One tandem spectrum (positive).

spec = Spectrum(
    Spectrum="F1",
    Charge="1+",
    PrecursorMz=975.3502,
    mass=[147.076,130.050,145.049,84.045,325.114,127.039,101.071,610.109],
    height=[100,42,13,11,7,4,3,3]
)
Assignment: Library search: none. Formula: undetermined. By mass alone: 147.076 C5H11N2O3+, 130.050 C5H8NO3+, 84.045 C4H6NO+. RT = 1.8 min

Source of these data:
Source: Clivia miniata
Mass spectrometer: Orbitrap Fusion
Study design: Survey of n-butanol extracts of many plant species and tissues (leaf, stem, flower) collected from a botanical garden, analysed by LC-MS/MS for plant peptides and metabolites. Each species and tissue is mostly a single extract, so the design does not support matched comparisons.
Material: stem
Setting: botanical garden, adult live plants
Title: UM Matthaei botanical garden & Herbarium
